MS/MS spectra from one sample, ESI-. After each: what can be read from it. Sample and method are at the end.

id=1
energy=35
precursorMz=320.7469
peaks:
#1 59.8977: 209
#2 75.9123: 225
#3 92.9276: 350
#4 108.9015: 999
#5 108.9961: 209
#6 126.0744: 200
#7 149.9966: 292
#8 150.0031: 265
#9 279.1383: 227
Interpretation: Likely inorganic or metal-containing ion. A better scan would help confirm this. Elutes at 21.0 min.

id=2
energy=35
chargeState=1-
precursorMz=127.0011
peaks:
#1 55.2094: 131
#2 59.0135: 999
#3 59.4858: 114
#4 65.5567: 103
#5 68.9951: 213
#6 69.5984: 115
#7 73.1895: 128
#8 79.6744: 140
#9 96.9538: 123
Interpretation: Ion C3H2F3O2-, likely [M-H]- of C3H3F3O2; structure open. Much of the strong signal is not assigned to this ion. Elutes at 21.3 min.

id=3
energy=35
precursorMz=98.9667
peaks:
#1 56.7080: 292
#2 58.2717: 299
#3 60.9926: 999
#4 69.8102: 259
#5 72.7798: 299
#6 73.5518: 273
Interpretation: Ion formula probably CH2ClO3-. The selected precursor is its M+2 isotope peak. Elutes at 21.5 min.

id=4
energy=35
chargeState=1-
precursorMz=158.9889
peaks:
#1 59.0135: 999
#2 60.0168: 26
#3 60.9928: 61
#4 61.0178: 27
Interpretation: Formula candidates: C3H8ClO3S-, score 0.09. Elutes at 21.2 min.

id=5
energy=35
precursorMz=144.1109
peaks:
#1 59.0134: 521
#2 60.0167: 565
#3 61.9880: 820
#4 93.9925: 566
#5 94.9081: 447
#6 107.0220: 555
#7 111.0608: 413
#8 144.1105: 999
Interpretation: The ion is C8H15O2-. The selected precursor is its M+1 isotope peak. Elutes at 21.1 min.

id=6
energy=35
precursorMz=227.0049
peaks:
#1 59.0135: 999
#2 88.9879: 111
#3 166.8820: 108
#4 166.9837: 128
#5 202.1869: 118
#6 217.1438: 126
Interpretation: Formula candidates: C6H11O5S2-, score 0.21. The spectrum may be mixed. Elutes at 21.3 min.

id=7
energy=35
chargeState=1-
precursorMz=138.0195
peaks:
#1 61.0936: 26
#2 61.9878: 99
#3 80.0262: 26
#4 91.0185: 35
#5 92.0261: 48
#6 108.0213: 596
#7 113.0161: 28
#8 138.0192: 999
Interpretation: The ion is C6H4NO3-. Elutes at 21.4 min.

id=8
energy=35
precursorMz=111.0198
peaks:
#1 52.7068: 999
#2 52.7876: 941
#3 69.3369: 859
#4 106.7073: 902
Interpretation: The ion is C4H3N2O2-. A better scan would help confirm this. Much of the strong signal is not assigned to this ion. The spectrum may be mixed. Elutes at 21.0 min.

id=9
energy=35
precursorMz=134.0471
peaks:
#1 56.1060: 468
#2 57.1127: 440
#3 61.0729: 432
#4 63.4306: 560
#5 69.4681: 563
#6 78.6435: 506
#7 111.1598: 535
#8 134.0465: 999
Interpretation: Ion formula probably C5H4N5-. A better scan would help confirm this. Much of the strong signal is not assigned to this ion. Elutes at 21.1 min.

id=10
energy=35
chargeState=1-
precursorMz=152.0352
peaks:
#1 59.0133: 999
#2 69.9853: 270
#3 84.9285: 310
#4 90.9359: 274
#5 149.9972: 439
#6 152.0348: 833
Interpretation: The ion is C7H6NO3-. Elutes at 21.3 min.

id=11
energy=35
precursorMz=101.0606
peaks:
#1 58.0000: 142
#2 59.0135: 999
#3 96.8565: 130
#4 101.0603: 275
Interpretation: Ion formula probably C5H9O2-. Elutes at 21.1 min.
Fragment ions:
  m/z 59.0135 C2H3O2- loss of C3H6
  m/z 101.0603 C5H9O2- precursor

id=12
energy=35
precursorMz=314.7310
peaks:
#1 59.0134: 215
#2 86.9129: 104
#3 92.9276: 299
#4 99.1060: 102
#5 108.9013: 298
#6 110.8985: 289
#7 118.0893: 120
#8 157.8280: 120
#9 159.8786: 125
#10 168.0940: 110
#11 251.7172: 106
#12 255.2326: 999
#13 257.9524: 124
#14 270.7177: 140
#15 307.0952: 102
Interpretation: Likely inorganic or metal-containing ion. Elutes at 21.2 min.

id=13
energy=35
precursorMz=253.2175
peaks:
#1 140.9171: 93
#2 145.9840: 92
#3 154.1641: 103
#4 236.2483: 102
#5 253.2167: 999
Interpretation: Ion formula probably C16H29O2-. Elutes at 21.2 min.

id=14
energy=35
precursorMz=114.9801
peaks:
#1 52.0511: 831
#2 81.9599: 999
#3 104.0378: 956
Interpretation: Ion formula probably CH4ClO4-. Another ion of the same compound would help confirm this. Much of the strong signal is not assigned to this ion. The spectrum may be mixed. Elutes at 21.2 min.

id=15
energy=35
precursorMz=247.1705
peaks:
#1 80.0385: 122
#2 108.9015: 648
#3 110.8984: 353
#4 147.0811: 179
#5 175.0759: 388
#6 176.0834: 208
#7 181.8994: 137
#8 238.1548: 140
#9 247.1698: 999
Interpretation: Ion formula probably C16H23O2-. The spectrum may be mixed. Elutes at 21.2 min.

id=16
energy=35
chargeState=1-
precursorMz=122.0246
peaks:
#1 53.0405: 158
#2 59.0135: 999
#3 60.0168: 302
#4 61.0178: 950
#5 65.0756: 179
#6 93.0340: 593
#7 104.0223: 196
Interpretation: Ion formula probably C6H4NO2-. A better scan would help confirm this. Elutes at 21.1 min.

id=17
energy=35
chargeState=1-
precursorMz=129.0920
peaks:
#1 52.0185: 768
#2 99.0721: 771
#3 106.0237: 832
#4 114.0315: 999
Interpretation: Ion formula probably C7H13O2-. Much of the strong signal is not assigned to this ion. The spectrum may be mixed. Elutes at 21.2 min.

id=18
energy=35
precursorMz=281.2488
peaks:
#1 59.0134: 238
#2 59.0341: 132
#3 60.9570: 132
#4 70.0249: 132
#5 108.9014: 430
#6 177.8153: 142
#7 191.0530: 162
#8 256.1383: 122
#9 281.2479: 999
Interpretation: Ion formula probably C18H33O2-. A better scan would help confirm this. Much of the strong signal is not assigned to this ion. Elutes at 21.4 min.

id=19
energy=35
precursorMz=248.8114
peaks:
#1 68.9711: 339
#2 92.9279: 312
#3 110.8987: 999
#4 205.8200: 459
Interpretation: Likely inorganic or metal-containing ion. Elutes at 21.2 min.

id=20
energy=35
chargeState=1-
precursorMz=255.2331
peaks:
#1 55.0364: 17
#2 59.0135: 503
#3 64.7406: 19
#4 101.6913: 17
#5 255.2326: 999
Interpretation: Ion C16H31O2-, likely [M-H]- of C16H32O2; structure open. A better scan would help confirm this. Elutes at 21.1 min.
Fragment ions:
  m/z 59.0135 C2H3O2-
  m/z 255.2326 C16H31O2- precursor

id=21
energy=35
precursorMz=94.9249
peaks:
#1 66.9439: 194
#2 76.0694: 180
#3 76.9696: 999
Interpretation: Likely inorganic or metal-containing ion. A better scan would help confirm this. Elutes at 21.1 min.

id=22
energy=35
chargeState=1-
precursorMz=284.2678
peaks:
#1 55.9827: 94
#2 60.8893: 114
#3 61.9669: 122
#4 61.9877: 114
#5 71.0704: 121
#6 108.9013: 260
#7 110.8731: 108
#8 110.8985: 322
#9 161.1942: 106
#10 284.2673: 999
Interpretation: Ion formula probably C18H35O2-. The selected precursor is its M+1 isotope peak. Elutes at 21.1 min.

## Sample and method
Organism or sample type: Vibrio cholerae
Mass spectrometer: Thermo Fusion Orbitrap
Study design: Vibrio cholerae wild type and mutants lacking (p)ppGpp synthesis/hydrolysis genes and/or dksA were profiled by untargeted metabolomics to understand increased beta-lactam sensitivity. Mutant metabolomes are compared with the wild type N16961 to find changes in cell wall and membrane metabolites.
Strain: N16961 background
Material: bacterial cells
Method: hilic neg
Sample: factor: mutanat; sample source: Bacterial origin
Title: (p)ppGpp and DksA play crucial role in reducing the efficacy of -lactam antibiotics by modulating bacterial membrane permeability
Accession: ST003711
